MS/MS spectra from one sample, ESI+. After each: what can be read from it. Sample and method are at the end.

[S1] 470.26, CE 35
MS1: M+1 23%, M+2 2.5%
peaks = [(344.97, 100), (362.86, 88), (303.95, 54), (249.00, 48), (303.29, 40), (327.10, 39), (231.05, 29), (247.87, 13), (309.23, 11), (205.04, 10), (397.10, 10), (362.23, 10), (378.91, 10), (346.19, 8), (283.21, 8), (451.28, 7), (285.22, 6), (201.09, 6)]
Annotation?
Tentative composition C20H40NO11+. The call may need more than this one scan. Eluted at 1895 s.

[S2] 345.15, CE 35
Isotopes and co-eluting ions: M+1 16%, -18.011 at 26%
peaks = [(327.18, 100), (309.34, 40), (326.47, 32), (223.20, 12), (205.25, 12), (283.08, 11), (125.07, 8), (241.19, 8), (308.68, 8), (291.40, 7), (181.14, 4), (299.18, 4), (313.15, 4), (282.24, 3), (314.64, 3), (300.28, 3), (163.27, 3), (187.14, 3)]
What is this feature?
Tentative composition C16H25O8+. The call may need more than this one scan. Eluted at 1893 s.

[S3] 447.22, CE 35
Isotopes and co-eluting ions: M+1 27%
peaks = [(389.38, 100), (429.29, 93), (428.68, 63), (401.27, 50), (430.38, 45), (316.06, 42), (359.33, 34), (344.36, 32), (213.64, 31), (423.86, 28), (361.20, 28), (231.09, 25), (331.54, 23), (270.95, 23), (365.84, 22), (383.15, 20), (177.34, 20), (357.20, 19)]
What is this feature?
Tentative composition C22H31N4O6+. The call may need more than this one scan. Eluted at 1907 s.

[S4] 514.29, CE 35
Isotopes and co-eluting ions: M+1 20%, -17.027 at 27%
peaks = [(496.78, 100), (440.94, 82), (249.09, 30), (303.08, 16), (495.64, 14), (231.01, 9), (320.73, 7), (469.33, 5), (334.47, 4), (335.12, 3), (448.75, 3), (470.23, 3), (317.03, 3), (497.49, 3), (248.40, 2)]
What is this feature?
Tentative composition C23H40N5O8+. The call may need more than this one scan. Eluted at 1897 s.

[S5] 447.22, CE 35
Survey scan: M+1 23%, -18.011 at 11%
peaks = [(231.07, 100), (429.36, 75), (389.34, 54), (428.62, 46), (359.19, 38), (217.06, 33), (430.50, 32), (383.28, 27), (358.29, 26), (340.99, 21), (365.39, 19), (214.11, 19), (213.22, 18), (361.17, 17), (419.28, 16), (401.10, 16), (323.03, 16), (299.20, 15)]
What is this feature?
Tentative composition C22H31N4O6+. The call may need more than this one scan. Eluted at 1900 s.

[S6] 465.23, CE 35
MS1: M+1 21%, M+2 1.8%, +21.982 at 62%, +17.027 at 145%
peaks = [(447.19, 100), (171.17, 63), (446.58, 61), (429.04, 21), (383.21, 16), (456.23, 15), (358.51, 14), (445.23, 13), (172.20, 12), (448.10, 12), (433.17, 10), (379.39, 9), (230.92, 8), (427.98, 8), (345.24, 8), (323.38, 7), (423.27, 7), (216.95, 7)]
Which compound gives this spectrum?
Tentative composition C22H33N4O7+. The call may need more than this one scan. Eluted at 1925 s.

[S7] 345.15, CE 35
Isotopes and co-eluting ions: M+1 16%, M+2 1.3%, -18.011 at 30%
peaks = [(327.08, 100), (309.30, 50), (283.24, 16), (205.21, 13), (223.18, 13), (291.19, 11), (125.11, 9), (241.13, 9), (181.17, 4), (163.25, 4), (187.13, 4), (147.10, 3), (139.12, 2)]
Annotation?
Tentative composition C16H25O8+. The call may need more than this one scan. Eluted at 1888 s.

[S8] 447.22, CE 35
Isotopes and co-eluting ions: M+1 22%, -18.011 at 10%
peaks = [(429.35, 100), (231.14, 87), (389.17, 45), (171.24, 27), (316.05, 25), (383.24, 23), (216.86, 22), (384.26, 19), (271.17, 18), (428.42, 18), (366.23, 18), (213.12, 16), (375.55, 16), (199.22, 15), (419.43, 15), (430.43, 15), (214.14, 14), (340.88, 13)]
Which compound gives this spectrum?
Tentative composition C22H31N4O6+. The call may need more than this one scan. Eluted at 1904 s.

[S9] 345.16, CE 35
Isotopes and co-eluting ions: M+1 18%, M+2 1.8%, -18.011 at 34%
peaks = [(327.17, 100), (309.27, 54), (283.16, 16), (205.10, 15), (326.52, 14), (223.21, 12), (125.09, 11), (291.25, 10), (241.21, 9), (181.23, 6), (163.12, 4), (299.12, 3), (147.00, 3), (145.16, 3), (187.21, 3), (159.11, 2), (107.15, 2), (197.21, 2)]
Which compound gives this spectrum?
Tentative composition C16H25O8+. The call may need more than this one scan. Eluted at 1891 s.

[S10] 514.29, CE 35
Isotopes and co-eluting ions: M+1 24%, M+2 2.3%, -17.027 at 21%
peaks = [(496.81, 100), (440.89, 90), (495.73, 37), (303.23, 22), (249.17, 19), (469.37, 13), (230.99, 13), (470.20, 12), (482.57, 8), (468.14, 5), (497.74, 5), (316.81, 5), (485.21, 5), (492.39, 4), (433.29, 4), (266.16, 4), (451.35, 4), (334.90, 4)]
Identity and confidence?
Tentative composition C22H44NO12+. The call may need more than this one scan. Eluted at 1906 s.

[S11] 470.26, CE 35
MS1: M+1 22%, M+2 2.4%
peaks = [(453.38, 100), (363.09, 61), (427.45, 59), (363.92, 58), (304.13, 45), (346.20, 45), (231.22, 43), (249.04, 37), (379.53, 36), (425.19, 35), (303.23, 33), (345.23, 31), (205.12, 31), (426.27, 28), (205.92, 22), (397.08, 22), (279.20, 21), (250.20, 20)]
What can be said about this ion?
Tentative composition C20H40NO11+. The call may need more than this one scan. Eluted at 1914 s.

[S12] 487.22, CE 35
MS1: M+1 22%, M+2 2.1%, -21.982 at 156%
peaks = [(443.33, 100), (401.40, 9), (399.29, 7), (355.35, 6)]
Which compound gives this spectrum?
Tentative composition C21H36NaO11+. The call may need more than this one scan. Eluted at 1903 s.

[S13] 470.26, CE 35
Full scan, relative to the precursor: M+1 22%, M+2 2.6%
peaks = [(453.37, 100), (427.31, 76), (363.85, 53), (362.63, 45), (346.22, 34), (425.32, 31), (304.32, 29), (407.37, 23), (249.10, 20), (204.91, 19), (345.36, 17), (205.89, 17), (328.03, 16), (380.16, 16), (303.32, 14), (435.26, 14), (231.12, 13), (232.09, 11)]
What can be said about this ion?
Tentative composition C20H40NO11+. The call may need more than this one scan. Eluted at 1918 s.

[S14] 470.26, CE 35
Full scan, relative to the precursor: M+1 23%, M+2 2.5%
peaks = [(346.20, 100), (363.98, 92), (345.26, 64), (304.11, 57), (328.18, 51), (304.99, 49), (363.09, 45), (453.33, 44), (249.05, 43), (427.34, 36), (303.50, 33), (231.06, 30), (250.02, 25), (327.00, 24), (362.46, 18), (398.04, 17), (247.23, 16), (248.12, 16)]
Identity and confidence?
Tentative composition C20H40NO11+. The call may need more than this one scan. Eluted at 1895 s.

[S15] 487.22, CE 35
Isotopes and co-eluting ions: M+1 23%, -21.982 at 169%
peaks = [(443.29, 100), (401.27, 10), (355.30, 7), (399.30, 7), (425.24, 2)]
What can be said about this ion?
Tentative composition C21H36NaO11+. The call may need more than this one scan. Eluted at 1905 s.

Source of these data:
Listed for the study as a whole: Medicago truncatula, blank sample
Instrument: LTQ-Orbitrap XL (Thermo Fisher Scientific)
Sample metadata: organism: Medicago truncatula; treatment: 15N-labeled; cultivar: Jemalong A17; tissue: shoot
Dataset: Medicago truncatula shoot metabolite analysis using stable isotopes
